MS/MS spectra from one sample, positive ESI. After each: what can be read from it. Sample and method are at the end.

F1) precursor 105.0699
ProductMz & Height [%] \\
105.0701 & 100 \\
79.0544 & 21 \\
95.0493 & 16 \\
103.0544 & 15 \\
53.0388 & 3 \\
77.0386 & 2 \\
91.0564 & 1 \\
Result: The ion is C8H9+. It comes off at 754 s.

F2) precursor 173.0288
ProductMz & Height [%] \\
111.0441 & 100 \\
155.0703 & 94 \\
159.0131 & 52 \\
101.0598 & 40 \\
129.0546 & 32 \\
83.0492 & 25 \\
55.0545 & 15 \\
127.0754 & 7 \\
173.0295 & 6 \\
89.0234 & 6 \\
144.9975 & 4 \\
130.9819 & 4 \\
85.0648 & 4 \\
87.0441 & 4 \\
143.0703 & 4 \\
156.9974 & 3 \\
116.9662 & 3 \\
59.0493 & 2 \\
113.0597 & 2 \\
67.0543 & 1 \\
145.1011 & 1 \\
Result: Low-mass fragments fit 55.0545 C4H7+. No confident formula. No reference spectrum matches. It comes off at 754 s.

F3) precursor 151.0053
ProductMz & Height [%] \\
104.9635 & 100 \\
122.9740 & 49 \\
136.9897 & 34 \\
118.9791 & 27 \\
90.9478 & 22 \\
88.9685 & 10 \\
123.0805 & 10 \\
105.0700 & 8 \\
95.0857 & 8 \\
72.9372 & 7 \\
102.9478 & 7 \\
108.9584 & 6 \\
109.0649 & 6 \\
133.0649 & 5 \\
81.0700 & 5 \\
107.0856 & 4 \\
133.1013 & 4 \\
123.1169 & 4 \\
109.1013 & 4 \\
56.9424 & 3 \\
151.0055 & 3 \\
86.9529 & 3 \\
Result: Reads as inorganic or metal-containing ion. Estimated probability 0.80. It comes off at 756 s.

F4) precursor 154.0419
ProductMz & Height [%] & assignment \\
154.0420 & 100 & precursor \\
119.0731 & 35 & C8H9N+• \\
118.0652 & 24 & C8H8N+ (HCl lost) \\
112.0395 & 3 &  \\
108.0889 & 2 &  \\
126.0914 & 2 &  \\
91.0543 & 2 & C7H7+ (CH2ClN lost) \\
108.0810 & 2 &  \\
112.0759 & 1 &  \\
56.0498 & 1 &  \\
107.9717 & 1 &  \\
136.0759 & 1 &  \\
94.0733 & 1 &  \\
122.0601 & 1 &  \\
140.0344 & 1 &  \\
109.1013 & 1 &  \\
136.0840 & 1 &  \\
93.0699 & 1 &  \\
112.0838 & 1 &  \\
109.0649 & 1 &  \\
126.0996 & 1 &  \\
91.9669 & 1 &  \\
Result: Ion formula probably C8H9ClN+. The call may need more than this one scan. Estimated probability 0.84. It comes off at 757 s.
Chance of each structure for C8H8ClN [M+H]+: 5-chloro-2,3-dihydro-1H-indole, Clc1ccc2c(c1)CCN2 (0.09); 4-chloro-2,3-dihydro-1H-indole, Clc1cccc2c1CCN2 (0.06); 7-chloro-2,3-dihydro-1H-indole, Clc1cccc2c1NCC2 (0.05); something else (0.80)

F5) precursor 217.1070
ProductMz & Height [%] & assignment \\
155.0704 & 100 & C8H11O3+ (C2H6O2 lost) \\
217.1071 & 55 & precursor \\
111.0442 & 30 & C6H7O2+ (C4H10O3 lost) \\
173.0810 & 27 & C8H13O4+ (C2H4O lost) \\
83.0492 & 7 & C5H7O+ (C5H10O4 lost) \\
199.0967 & 5 & C10H15O4+ (H2O lost) \\
101.0598 & 5 & C5H9O2+ (C5H8O3 lost) \\
83.0856 & 5 & C6H11+ (C4H6O5 lost) \\
85.0649 & 5 & C5H9O+ (C5H8O4 lost) \\
127.0754 & 4 & C7H11O2+ (C3H6O3 lost) \\
55.0545 & 4 &  \\
129.0547 & 4 &  \\
89.0598 & 4 &  \\
89.0234 & 3 &  \\
87.0442 & 3 &  \\
111.0805 & 2 &  \\
67.0543 & 1 &  \\
Result: [M+H]+ of C10H16O5; a weak lead is Lactone G (AA-DEG), O=C1CCCCC(=O)OCCOCCO1 or something close to it. Estimated probability 0.62. It comes off at 758 s.
Chance of each structure for C10H16O5 [M+H]+: Lactone G (AA-DEG), O=C1CCCCC(=O)OCCOCCO1 (0.47); something else (0.53)

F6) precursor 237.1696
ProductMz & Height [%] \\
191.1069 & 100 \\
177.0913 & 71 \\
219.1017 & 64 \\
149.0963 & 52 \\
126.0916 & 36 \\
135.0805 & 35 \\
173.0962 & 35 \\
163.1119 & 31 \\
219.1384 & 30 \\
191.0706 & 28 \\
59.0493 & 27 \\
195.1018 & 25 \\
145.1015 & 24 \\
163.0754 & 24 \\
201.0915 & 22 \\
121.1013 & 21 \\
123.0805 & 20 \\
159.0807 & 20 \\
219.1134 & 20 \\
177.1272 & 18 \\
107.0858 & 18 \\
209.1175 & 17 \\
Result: The ion is C11H25O5+. This scan alone may not settle the call. It comes off at 758 s.

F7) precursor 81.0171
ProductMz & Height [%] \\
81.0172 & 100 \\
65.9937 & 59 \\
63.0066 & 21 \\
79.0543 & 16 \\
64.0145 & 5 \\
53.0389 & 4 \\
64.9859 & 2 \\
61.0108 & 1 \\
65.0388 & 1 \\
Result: Neutral losses: H2O to 63.0066. No confident formula. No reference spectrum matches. It comes off at 761 s.

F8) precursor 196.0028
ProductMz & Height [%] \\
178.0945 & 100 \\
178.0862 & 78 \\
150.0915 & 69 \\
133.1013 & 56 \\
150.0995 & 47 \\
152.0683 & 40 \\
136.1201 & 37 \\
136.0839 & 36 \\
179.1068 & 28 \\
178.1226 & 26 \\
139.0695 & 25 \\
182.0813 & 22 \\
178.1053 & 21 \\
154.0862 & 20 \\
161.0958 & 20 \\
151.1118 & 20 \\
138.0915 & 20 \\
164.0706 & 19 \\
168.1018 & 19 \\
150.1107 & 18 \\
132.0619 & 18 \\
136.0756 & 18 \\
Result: Probably not a sample metabolite as such: iron adduct ion, FeC4H12O5+. This scan alone may not settle the call. Estimated probability 0.95. It comes off at 762 s.

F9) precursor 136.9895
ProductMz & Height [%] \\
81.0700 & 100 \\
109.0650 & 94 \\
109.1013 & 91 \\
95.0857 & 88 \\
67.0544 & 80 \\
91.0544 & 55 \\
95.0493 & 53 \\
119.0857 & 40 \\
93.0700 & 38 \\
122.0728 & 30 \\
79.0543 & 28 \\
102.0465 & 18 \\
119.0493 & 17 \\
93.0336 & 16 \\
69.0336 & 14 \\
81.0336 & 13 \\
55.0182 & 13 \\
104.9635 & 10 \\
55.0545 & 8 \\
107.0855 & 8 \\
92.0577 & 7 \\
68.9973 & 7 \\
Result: Neutral losses: CH4O to 104.9635. Low-mass fragments fit 55.0182 C3H3O+. No confident formula. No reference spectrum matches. It comes off at 762 s.

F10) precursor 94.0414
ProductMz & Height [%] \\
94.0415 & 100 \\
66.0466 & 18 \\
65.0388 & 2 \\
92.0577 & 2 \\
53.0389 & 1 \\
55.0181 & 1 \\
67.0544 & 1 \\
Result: Neutral losses: CO to 66.0466. Low-mass fragments fit 65.0388 C5H5+, 53.0389 C4H5+. No confident formula. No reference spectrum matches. It comes off at 764 s.

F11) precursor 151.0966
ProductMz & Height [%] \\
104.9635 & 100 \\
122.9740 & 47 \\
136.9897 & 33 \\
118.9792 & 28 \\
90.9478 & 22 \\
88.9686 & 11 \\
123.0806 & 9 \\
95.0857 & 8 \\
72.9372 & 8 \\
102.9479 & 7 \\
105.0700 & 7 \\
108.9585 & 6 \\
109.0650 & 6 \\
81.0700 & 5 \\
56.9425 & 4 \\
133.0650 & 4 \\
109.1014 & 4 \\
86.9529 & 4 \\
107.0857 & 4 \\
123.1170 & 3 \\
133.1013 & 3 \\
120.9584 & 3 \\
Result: C6H15O4+; most likely C6H14O4 as [M+H]+. No structure assigned. Much of the strong signal is not assigned to this ion. It comes off at 764 s.

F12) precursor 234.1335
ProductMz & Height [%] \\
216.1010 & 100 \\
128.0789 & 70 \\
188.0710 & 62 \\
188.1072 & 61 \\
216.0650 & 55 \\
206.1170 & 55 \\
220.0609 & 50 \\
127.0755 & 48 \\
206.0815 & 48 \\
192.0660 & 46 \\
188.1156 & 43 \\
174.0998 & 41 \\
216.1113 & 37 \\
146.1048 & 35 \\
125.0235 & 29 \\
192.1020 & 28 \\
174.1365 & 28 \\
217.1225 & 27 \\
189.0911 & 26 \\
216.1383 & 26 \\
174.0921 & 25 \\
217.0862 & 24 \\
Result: Low-mass fragments fit 127.0755 C7H11O2+. No confident formula. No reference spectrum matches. It comes off at 764 s.

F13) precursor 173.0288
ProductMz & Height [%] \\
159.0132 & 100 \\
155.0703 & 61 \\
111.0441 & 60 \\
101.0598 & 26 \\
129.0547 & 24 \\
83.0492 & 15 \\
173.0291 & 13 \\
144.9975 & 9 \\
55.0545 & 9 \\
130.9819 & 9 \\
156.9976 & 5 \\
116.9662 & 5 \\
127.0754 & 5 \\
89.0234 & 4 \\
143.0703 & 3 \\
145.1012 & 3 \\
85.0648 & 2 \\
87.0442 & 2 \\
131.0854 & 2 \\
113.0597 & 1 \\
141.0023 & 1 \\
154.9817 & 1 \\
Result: Low-mass fragments fit 55.0545 C4H7+. No confident formula. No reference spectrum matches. It comes off at 765 s.

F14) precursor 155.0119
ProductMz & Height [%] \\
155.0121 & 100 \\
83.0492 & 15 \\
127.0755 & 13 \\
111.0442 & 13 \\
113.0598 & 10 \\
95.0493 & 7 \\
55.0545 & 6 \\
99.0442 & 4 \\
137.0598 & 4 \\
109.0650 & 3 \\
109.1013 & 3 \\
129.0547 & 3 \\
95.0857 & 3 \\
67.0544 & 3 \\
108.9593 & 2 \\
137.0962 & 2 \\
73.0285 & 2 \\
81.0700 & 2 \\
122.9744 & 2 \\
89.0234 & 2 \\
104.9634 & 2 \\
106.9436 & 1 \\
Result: Probably not a sample metabolite as such: iron adduct ion, FeCH11N2O3+. This scan alone may not settle the call. Estimated probability 0.95. It comes off at 765 s.

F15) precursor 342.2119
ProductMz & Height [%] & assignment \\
103.0391 & 100 & C4H7O3+ \\
178.1226 & 44 & C11H16NO+ (C3H16O7 lost) \\
160.1120 & 29 & C11H14N+ (C3H18O8 lost) \\
171.1491 & 22 &  \\
236.1278 & 17 &  \\
307.1173 & 17 &  \\
200.1475 & 16 &  \\
325.1286 & 16 &  \\
279.1227 & 16 &  \\
324.2359 & 15 &  \\
89.0598 & 14 & C4H9O2+ \\
166.0945 & 13 &  \\
261.1122 & 13 &  \\
199.1443 & 12 &  \\
165.0912 & 11 & C10H13O2+ (C4H19NO6 lost) \\
154.1228 & 10 & C9H16NO+ (C5H16O7 lost) \\
126.0915 & 10 &  \\
296.1755 & 9 &  \\
140.1072 & 8 &  \\
289.1432 & 7 &  \\
137.0963 & 7 & C9H13O+ \\
123.0805 & 7 & C8H11O+ \\
Result: The ion is C14H32NO8+. Class: Carboxylic acids and derivatives. This scan alone may not settle the call. Estimated probability 0.98. It comes off at 767 s.

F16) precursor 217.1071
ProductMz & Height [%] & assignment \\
155.0703 & 100 & C8H11O3+ (C2H6O2 lost) \\
217.1067 & 64 & precursor \\
173.0810 & 24 & C8H13O4+ (C2H4O lost) \\
111.0441 & 24 & C6H7O2+ (C4H10O3 lost) \\
129.0547 & 8 & C6H9O3+ (C4H8O2 lost) \\
83.0492 & 7 & C5H7O+ (C5H10O4 lost) \\
199.0967 & 6 & C10H15O4+ (H2O lost) \\
83.0856 & 6 & C6H11+ (C4H6O5 lost) \\
85.0649 & 5 & C5H9O+ (C5H8O4 lost) \\
101.0598 & 5 & C5H9O2+ (C5H8O3 lost) \\
127.0754 & 4 & C7H11O2+ (C3H6O3 lost) \\
55.0545 & 4 &  \\
89.0234 & 3 &  \\
89.0598 & 3 &  \\
87.0442 & 3 &  \\
171.1167 & 3 &  \\
111.0805 & 2 &  \\
157.1012 & 2 &  \\
189.1274 & 2 &  \\
199.1120 & 2 &  \\
175.1118 & 2 &  \\
189.0914 & 2 &  \\
Result: [M+H]+ of C10H16O5; a weak lead is Lactone G (AA-DEG), O=C1CCCCC(=O)OCCOCCO1 or something close to it. Estimated probability 0.61. It comes off at 769 s.
Chance of each structure for C10H16O5 [M+H]+: Lactone G (AA-DEG), O=C1CCCCC(=O)OCCOCCO1 (0.47); something else (0.53)

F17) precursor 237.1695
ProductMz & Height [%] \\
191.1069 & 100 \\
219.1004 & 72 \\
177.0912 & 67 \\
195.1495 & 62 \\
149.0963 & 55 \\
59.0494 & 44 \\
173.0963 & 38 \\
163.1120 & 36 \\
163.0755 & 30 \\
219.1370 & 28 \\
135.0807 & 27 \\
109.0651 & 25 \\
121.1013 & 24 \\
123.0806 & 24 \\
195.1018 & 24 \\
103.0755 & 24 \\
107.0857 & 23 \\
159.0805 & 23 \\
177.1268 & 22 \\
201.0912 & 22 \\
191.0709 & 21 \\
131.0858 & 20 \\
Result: The ion is C11H25O5+. This scan alone may not settle the call. It comes off at 769 s.

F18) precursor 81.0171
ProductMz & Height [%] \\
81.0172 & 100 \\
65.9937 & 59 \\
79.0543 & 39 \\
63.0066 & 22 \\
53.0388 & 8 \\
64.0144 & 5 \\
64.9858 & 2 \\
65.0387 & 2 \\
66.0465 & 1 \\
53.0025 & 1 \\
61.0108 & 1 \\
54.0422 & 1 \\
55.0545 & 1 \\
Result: Neutral losses: H2O to 63.0066. No confident formula. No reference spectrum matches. It comes off at 772 s.

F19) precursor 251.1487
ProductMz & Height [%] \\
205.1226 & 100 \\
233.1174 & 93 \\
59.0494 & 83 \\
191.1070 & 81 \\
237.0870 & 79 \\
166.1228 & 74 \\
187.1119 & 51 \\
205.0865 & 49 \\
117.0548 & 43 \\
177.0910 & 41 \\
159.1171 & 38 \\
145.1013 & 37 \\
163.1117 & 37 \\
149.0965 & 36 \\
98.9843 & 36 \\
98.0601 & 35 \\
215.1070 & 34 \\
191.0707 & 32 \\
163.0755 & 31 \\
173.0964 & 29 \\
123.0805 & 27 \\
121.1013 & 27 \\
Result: Ion formula probably C11H23O6+. The call may need more than this one scan. It comes off at 773 s.

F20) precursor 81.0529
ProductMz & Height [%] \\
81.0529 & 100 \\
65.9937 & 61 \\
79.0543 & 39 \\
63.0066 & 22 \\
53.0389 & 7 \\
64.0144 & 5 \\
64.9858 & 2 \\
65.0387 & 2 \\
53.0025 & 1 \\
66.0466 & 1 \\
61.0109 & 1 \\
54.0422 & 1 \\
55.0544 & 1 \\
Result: Ion formula probably C5H6N+. What was isolated is the M+1 isotope of that ion. It comes off at 775 s.

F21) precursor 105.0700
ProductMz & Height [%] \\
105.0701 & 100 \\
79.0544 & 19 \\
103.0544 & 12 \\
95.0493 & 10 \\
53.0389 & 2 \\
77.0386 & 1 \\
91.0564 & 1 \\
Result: The ion is C8H9+. It comes off at 776 s.

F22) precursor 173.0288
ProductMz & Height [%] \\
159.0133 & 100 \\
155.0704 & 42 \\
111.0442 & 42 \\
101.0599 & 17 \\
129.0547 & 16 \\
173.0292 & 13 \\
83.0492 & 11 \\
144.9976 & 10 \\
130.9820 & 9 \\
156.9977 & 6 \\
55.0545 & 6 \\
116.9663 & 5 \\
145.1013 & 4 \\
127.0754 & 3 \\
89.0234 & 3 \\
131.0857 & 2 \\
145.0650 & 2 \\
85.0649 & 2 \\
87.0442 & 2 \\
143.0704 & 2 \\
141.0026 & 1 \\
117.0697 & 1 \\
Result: Low-mass fragments fit 111.0442 C6H7O2+, 101.0599 C5H9O2+, 83.0492 C5H7O+, 55.0545 C4H7+. No confident formula. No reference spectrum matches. It comes off at 776 s.

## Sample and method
Acquired on: Q Exactive HF
Preparation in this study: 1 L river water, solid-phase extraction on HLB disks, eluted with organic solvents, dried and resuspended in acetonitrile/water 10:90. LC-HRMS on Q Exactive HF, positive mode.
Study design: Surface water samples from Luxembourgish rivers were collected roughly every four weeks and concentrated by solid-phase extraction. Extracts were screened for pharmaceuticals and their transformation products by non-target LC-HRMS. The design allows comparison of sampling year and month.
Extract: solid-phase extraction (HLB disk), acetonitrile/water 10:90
Setting: river, Luxembourg monitoring
Method: LC-HRMS Q Exactive HF, positive mode
Material: river surface water
Study: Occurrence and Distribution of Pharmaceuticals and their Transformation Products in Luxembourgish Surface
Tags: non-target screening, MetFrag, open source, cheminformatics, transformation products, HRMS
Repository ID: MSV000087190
